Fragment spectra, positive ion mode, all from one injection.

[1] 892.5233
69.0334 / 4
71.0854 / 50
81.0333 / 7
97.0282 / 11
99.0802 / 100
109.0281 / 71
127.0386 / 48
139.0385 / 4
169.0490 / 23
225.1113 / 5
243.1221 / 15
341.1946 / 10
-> Best ion formula, uncertain: C44H78NO17+. Confidence 0.62. Elutes at 541 s.

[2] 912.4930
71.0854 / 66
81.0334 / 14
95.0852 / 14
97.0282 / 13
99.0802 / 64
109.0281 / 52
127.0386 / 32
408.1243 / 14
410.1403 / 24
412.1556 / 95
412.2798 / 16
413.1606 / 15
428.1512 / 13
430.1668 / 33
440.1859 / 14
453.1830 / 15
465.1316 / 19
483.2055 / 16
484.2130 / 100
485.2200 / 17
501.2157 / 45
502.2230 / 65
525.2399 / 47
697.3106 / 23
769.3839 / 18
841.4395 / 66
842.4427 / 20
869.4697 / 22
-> Low-mass fragments fit 109.0281 C6H5O2+, 99.0802 C6H11O+, 71.0854 C5H11+. Elutes at 541 s.

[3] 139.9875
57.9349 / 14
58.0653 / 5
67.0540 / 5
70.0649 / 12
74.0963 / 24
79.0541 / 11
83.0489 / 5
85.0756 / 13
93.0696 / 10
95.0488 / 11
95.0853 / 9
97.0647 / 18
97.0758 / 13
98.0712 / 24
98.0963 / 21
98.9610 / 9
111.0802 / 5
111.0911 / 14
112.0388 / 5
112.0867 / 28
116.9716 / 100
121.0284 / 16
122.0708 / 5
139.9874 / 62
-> Likely inorganic or metal-containing ion. This scan alone may not settle the call. Confidence 0.78. Elutes at 543 s.

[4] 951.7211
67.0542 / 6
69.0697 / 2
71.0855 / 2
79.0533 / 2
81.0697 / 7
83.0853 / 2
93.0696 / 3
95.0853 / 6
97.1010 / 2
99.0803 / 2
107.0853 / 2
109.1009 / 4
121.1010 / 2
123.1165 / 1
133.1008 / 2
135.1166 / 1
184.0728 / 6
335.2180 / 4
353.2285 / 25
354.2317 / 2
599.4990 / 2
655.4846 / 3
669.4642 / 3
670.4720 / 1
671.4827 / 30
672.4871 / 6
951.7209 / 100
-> Best ion formula, uncertain: C57H100NaO9+. Elutes at 544 s.

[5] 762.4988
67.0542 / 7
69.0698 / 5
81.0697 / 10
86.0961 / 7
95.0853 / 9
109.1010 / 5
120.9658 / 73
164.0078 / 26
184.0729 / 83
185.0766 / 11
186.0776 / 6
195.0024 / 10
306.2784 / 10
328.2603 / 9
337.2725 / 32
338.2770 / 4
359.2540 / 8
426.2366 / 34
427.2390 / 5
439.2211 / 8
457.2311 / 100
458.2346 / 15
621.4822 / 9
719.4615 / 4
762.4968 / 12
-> Best ion formula, uncertain: C41H74NNaO8P+. Confidence 0.71. Elutes at 544 s.

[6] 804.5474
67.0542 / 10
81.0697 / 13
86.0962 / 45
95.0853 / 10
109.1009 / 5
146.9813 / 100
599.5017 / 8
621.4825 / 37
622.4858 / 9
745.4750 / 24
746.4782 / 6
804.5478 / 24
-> Precursor loses C3H9N to 745.4750. Tentatively the lipid PC 36:4 (C44H80NO8P, [M+Na]+). Confidence 0.60. Elutes at 544 s.

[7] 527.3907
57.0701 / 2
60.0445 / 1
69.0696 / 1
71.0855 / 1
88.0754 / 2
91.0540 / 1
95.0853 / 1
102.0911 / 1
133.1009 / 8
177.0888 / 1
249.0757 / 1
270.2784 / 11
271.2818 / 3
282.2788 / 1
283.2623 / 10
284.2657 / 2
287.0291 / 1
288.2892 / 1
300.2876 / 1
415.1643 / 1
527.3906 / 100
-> Likely formula C28H56O7 ([M+Na]+, ion C28H56NaO7+). Confidence 0.72. Elutes at 546 s.
Ranked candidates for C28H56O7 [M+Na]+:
  CCCCCCCCCCCCCCCC(=O)OCCOCCOCCOCCOCCOCC, p=0.34
  CCCCCCCCCCCCCCCCCC(=O)OCCOCCOCCOCCOCCO, p=0.22
  something else, p=0.44

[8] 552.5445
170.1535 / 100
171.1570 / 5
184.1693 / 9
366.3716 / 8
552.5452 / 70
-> Likely formula C34H69N3O2 ([M+H]+, ion C34H70N3O2+). Confidence 0.81. Elutes at 547 s.
Ranked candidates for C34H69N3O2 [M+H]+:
  CCCCCCCCCCCCCCCCCCCC(=O)NCCCCNCCCNC(=O)CCCCCC (in silico), p=0.12
  something else, p=0.88

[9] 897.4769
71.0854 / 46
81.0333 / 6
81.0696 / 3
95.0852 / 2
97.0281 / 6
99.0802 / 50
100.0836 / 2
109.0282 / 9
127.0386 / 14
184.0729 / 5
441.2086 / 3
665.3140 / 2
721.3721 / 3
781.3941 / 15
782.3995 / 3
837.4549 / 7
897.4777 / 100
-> Precursor loses C2H4O2 to 837.4549. Likely formula C44H74O17 ([M+Na]+, ion C44H74NaO17+). Confidence 0.81. Elutes at 547 s.

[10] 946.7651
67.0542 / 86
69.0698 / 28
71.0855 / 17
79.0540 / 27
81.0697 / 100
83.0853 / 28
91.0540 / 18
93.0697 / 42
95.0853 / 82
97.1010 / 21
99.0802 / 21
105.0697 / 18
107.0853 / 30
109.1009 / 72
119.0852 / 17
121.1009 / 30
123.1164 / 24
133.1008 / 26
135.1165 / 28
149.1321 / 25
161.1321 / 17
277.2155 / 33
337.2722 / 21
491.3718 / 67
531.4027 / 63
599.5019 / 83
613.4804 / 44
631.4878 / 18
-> Best ion formula, uncertain: C57H104NO9+. Elutes at 548 s.

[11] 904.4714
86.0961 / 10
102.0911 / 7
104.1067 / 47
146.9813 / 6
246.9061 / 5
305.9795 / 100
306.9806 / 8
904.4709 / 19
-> Low-mass fragments fit 104.1067 C5H14NO+, 102.0911 C5H12NO+, 86.0961 C5H12N+. Commonly read as 104.1067 (choline), though other structures fit. Elutes at 550 s.

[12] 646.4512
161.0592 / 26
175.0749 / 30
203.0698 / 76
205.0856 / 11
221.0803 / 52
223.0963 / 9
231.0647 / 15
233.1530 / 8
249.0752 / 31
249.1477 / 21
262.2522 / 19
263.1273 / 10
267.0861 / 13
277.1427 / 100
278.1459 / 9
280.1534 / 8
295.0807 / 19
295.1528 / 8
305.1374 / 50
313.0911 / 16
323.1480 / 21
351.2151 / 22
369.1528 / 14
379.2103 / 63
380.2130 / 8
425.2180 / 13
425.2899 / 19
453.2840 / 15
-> Best ion formula, uncertain: C34H64NO10+. Another ion of the same compound would help confirm this. Confidence 0.58. Elutes at 551 s.

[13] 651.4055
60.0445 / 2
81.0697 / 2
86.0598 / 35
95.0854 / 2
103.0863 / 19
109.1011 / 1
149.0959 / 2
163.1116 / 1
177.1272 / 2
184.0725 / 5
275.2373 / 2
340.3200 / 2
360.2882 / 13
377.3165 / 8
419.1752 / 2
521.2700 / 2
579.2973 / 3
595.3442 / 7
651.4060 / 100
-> Precursor loses C4H8 to 595.3442. Best ion formula, uncertain: C32H55N6O8+. This spectrum alone may not be enough to confirm it. Confidence 0.53. Elutes at 551 s.

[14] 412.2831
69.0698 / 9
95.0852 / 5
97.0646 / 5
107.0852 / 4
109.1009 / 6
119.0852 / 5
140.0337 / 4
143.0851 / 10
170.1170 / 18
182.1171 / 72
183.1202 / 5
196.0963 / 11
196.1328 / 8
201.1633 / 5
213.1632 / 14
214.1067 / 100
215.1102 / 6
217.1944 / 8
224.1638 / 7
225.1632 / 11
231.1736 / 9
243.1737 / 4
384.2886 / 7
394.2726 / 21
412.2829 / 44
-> Precursor loses H2O to 394.2726. The ion is C26H38NO3+. Confidence 0.99. Elutes at 552 s.

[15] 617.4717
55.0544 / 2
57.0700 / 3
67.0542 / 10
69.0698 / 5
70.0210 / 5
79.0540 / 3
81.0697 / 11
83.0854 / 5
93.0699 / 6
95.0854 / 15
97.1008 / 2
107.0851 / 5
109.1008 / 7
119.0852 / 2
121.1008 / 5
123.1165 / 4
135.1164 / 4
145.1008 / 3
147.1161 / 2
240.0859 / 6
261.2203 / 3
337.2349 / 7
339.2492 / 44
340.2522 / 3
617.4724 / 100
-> Best ion formula, uncertain: C36H66NaO6+. This scan alone may not settle the call. Confidence 0.70. Elutes at 553 s.

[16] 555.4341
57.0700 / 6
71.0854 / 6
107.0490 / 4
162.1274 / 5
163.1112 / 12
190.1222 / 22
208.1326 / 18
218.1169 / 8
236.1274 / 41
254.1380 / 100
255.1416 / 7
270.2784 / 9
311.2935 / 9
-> Best ion formula, uncertain: C31H59N2O6+. Confidence 0.57. Elutes at 553 s.

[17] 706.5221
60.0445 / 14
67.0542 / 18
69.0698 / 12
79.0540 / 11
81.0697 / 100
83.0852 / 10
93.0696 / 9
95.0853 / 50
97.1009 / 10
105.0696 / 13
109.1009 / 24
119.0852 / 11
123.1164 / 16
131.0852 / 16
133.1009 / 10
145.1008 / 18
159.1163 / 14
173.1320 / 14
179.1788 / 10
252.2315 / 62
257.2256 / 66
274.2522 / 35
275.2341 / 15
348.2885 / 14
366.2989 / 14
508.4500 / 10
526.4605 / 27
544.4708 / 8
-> Precursor loses C6H12O6 to 526.4605. Best ion formula, uncertain: C39H73NNaO8+. This scan alone may not settle the call. Confidence 0.69. Elutes at 554 s.

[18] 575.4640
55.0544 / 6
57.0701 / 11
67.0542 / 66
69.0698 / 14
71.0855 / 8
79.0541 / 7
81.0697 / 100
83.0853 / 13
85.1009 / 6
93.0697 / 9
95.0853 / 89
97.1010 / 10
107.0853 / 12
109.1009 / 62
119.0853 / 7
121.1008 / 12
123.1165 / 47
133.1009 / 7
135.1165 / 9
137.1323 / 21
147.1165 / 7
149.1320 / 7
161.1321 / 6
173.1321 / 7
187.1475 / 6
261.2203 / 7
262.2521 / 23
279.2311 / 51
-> Best ion formula, uncertain: C36H63O5+. Elutes at 557 s.

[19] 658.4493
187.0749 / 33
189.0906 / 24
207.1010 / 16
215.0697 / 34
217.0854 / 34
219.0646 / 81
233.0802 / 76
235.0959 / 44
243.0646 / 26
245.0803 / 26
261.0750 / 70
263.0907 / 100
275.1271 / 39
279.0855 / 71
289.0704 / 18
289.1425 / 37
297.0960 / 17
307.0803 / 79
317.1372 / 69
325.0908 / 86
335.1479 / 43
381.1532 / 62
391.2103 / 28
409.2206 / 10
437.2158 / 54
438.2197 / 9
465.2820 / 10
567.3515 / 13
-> Best ion formula, uncertain: C35H64NO10+. Confidence 0.67. Elutes at 559 s.

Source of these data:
Sample origin: Alternaria
MS platform: Q Exactive
Sample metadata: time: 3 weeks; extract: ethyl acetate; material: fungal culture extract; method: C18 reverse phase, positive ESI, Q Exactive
Title: Chemical and Genetic Fungal Diversity
Tags: LCMS, ALTERNARIA
